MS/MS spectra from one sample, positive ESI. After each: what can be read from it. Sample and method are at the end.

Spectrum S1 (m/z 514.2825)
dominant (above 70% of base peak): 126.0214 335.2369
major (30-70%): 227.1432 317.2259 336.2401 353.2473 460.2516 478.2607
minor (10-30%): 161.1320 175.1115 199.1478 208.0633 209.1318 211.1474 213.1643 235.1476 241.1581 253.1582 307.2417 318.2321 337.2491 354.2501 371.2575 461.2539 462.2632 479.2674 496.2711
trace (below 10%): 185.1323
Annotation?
Tentatively 7-oxo-taurodeoxycholate, CC(CCC(=O)NCCS(=O)(=O)O)C1CCC2C3C(=O)CC4CC(O)CCC4(C)C3CC(O)C12C (C26H43NO7S, [M+H]+). Class: Steroids and steroid derivatives. Estimated probability 0.69. Elutes at 5.3 min.
Ranked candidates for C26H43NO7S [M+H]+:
0.69 7-oxo-taurodeoxycholate, CC(CCC(=O)NCCS(=O)(=O)O)C1CCC2C3C(=O)CC4CC(O)CCC4(C)C3CC(O)C12C
0.31 none of these
Peak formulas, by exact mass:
126.0214 C2H8NO3S+
161.1320 C12H17+
175.1115 C12H15O+
185.1323 C14H17+
199.1478 C15H19+
208.0633 C7H14NO4S+
209.1318 C16H17+
211.1474 C16H19+
213.1643 C16H21+
227.1432 C16H19O+
235.1476 C18H19+
241.1581 C17H21O+
253.1582 C18H21O+
307.2417 C23H31+
317.2259 C24H29+
335.2369 C24H31O+
353.2473 C24H33O2+
371.2575 C24H35O3+
460.2516 C26H38NO4S+ (3 H2O lost)
478.2607 C26H40NO5S+ (2 H2O lost)
479.2674 C26H41NO5S+•
496.2711 C26H42NO6S+ (H2O lost)

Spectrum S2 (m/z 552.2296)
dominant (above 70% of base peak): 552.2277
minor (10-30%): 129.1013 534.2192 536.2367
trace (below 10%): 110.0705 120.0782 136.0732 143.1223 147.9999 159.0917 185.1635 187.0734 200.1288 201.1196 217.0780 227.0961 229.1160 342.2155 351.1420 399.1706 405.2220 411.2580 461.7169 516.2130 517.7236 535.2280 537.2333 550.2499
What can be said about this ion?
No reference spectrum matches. No confident formula. Neutral losses: H2O to 534.2192. Elutes at 5.3 min.

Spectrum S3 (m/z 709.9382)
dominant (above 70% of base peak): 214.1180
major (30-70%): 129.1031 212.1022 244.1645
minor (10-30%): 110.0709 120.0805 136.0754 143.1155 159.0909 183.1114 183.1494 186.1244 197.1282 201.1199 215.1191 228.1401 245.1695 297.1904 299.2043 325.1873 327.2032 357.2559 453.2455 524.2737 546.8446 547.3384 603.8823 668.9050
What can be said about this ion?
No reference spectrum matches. No confident formula. Low-mass fragments fit 159.0909 C10H11N2+. Possible markers: 159.0909 (tryptophan immonium). Elutes at 5.3 min.

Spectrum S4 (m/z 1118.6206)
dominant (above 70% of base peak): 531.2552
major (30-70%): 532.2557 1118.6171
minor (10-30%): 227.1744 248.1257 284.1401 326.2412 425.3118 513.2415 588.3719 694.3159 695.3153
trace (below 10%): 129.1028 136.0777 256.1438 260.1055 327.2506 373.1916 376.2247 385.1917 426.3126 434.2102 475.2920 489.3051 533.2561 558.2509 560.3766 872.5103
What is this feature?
Best ion formula, uncertain: C56H84N11O13+. Elutes at 5.4 min.

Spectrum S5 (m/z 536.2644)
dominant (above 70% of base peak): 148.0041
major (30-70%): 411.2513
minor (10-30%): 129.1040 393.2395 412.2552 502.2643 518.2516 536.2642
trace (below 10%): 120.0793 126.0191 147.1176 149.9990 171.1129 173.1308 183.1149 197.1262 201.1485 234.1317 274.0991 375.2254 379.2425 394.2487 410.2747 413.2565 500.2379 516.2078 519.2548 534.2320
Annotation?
Tentatively CC(CCC(=O)NCCS(=O)(=O)O)C1CCC2C3C(O)CC4CC(=O)CCC4(C)C3CC(O)C12C or a related isomer (C26H43NO7S, [M+Na]+). Class: Steroids and steroid derivatives. Estimated probability 0.70. Elutes at 5.4 min.
Peak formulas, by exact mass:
126.0191 C5H4NO3+
147.1176 C11H15+
148.0041 C2H7NNaO3S+
149.9990 C5H5NNaOS+
201.1485 C11H21O3+
410.2747 C23H40NO3S+
518.2516 C26H41NNaO6S+ (H2O lost)
536.2642 C26H43NNaO7S+ (precursor)

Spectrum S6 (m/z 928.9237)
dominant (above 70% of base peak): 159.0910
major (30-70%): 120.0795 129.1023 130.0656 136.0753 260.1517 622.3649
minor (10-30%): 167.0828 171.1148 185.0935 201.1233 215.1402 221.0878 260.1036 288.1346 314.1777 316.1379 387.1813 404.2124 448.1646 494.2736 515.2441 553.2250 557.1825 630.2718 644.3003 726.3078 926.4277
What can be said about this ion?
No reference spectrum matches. No confident formula. Low-mass fragments fit 159.0910 C10H11N2+, 130.0656 C9H8N+. Possible markers: 159.0910 (tryptophan immonium), 130.0656 (indole methylene). Elutes at 5.4 min.

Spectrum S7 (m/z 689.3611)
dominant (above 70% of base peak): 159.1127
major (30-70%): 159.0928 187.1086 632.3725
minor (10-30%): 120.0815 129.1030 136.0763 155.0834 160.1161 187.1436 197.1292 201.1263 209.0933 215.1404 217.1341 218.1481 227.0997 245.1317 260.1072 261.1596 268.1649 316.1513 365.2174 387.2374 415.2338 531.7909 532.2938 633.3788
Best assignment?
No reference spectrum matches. No confident formula. Low-mass fragments fit 136.0763 C8H10NO+. Possible markers: 136.0763 (tyrosine immonium). Elutes at 5.5 min.

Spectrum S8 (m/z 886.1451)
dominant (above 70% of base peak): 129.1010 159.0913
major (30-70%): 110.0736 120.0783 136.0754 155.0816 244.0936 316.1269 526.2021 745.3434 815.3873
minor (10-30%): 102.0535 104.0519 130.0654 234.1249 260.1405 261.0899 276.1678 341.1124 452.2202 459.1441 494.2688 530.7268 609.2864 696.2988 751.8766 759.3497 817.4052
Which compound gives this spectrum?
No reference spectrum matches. No confident formula. Low-mass fragments fit 130.0654 C9H8N+, 102.0535 C4H8NO2+. Possible markers: 130.0654 (indole methylene). Elutes at 5.5 min.

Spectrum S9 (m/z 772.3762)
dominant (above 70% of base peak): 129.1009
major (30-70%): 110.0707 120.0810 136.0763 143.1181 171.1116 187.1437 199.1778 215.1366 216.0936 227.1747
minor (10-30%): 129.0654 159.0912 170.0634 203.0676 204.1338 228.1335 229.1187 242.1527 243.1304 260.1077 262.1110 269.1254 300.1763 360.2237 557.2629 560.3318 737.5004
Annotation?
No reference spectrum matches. No confident formula. Low-mass fragments fit 159.0912 C10H11N2+, 136.0763 C8H10NO+. Possible markers: 159.0912 (tryptophan immonium), 136.0763 (tyrosine immonium). Elutes at 5.6 min.

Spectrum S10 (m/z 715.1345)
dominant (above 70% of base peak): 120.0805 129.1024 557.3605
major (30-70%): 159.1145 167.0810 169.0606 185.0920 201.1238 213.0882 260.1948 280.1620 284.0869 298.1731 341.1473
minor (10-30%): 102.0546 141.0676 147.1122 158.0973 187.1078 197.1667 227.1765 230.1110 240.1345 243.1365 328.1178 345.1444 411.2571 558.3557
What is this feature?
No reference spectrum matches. No confident formula. Low-mass fragments fit 158.0973 C11H12N+, 147.1122 C6H15N2O2+, 102.0546 C4H8NO2+. Elutes at 5.7 min.

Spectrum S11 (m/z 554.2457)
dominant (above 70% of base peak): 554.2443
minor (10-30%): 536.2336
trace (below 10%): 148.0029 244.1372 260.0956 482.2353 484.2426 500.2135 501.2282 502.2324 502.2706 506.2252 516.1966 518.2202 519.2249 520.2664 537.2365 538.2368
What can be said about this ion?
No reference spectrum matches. Candidate ion formulas, none certain: C27H42NO7P2+ (score 0.83, explains 83%). If right, neutral C27H41NO7P2, [M+H]+. Assuming C27H42NO7P2+: fragment formulas: 536.2336 C27H40NO6P2+, 518.2202 C27H38NO5P2+, 500.2135 C27H36NO4P2+. Neutral losses: H2O to 536.2336, 3 H2O to 500.2135. Elutes at 5.8 min.

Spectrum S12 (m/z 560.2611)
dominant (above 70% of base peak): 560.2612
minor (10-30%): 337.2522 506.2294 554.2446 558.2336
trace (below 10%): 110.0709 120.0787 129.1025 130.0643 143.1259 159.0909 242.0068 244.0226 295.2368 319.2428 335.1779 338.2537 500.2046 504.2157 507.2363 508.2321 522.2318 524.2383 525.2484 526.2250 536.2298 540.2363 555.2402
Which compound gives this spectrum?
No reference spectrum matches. No confident formula. Neutral losses: 2 H2O to 524.2383, 3 H2O to 506.2294. Low-mass fragments fit 159.0909 C10H11N2+. Possible markers: 159.0909 (tryptophan immonium). Elutes at 5.8 min.

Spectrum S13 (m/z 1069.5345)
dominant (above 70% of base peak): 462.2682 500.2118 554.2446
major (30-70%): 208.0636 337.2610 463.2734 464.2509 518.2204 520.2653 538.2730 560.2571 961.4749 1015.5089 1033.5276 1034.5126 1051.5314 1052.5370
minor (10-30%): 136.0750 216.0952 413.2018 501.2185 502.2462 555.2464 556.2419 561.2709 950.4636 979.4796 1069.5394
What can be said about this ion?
Best ion formula, uncertain: C52H90KN2O14S2+. Another ion of the same compound would help confirm this. Estimated probability 0.74. Elutes at 5.9 min.
Peak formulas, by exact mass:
136.0750 C8H10NO+
208.0636 C7H14NO4S+
216.0952 C14H16S+•
979.4796 C48H80KN2O12S2+ (C4H10O2 lost)
1015.5089 C52H84KN2O11S2+ (3 H2O lost)
1033.5276 C52H86KN2O12S2+ (2 H2O lost)
1034.5126 C52H85KNO13S2+ (H2O + NH3 lost)
1051.5314 C52H88KN2O13S2+ (H2O lost)
1052.5370 C52H89KN2O13S2+•
1069.5394 C52H90KN2O14S2+ (precursor)

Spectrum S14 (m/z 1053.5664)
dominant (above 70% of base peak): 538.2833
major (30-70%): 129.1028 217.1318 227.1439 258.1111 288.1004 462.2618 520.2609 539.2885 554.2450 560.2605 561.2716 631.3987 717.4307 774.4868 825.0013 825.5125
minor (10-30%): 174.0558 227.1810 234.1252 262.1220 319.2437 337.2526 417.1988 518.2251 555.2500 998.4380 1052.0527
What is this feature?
Ion formula C52H90N2NaO14S2+; adduct and structure open. This scan alone may not settle the call. Estimated probability 0.98. Elutes at 5.9 min.
Ranked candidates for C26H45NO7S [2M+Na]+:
0.30 Taurocholic acid, CC(CCC(=O)NCCS(=O)(=O)O)C1CCC2C3C(O)CC4CC(O)CCC4(C)C3CC(O)C12C
0.06 taurohyocholic acid, CC(CCC(=O)NCCS(=O)(=O)O)C1CCC2C3C(O)C(O)C4CC(O)CCC4(C)C3CCC12C
0.03 CC(CCC(=O)NCCS(=O)(=O)O)C1C(O)CC2C3C(O)CC4CC(O)CCC4(C)C3CCC21C
0.03 CC(CCC(=O)NCCS(=O)(=O)O)C1CCC2C3C(O)CC4CC(O)CCC4(C)C3C(O)CC12C
0.58 none of these
Peak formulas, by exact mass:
227.1810 C14H27S+
234.1252 C15H17NNa+
774.4868 C37H76NO11S2+

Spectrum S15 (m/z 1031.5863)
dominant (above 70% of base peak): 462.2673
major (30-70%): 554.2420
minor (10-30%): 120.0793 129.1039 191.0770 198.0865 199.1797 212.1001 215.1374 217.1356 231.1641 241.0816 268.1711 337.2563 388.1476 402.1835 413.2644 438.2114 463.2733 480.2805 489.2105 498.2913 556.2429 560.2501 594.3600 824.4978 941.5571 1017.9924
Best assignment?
Ion formula C52H91N2O14S2+; adduct and structure open. This scan alone may not settle the call. Estimated probability 0.98. Elutes at 5.9 min.
Ranked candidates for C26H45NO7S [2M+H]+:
0.18 Taurocholic acid, CC(CCC(=O)NCCS(=O)(=O)O)C1CCC2C3C(O)CC4CC(O)CCC4(C)C3CC(O)C12C
0.08 taurohyocholic acid, CC(CCC(=O)NCCS(=O)(=O)O)C1CCC2C3C(O)C(O)C4CC(O)CCC4(C)C3CCC12C
0.04 CC(CCC(=O)NCCS(=O)(=O)O)C1C(O)CC2C3C(O)CC4CC(O)CCC4(C)C3CCC21C
0.03 CC(CCC(=O)NCCS(=O)(=O)O)C1CCC2C3C(O)CC4CC(O)CCC4(C)C3C(O)CC12C
0.67 none of these
Peak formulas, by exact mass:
199.1797 C11H23N2O+
215.1374 C10H19N2O3+
217.1356 C10H21N2OS+
402.1835 C29H24NO+

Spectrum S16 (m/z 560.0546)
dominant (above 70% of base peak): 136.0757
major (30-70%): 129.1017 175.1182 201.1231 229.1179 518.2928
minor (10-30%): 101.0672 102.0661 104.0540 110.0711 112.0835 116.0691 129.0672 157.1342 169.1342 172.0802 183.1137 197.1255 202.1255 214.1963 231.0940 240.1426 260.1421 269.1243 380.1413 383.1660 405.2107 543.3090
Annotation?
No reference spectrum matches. No confident formula. Low-mass fragments fit 169.1342 C9H17N2O+, 157.1342 C8H17N2O+, 116.0691 C5H10NO2+. Elutes at 6.2 min.

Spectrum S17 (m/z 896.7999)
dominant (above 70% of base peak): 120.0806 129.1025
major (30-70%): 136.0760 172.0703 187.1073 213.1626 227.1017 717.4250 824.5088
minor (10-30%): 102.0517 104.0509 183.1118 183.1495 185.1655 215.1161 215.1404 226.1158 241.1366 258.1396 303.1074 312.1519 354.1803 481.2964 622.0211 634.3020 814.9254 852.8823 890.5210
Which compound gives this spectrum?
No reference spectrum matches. No confident formula. Low-mass fragments fit 172.0703 C6H10N3O3+, 136.0760 C8H10NO+. Possible markers: 136.0760 (tyrosine immonium). Elutes at 6.4 min.

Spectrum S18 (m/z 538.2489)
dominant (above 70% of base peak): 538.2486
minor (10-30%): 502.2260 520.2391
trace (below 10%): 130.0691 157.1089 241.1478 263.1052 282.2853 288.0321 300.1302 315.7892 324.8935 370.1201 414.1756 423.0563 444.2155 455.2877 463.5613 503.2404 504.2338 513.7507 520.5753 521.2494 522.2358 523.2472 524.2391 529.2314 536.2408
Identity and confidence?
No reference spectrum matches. No confident formula. Neutral losses: H2O to 520.2391, 2 H2O to 502.2260. Elutes at 6.6 min.

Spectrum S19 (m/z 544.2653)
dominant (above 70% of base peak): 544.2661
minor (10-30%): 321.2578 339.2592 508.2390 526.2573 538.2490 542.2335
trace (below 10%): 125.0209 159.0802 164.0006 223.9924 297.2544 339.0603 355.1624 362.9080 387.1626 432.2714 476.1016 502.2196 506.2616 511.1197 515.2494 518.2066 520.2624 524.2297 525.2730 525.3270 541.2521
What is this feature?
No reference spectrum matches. No confident formula. Neutral losses: H2O to 526.2573, C3H6 to 502.2196. Elutes at 6.6 min.

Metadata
Sample origin: Mus musculus
Instrument: maXis
Preparation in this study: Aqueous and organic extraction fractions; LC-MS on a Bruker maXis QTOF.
Run details: extract: aqueous
Project: Mouse dataset
Repository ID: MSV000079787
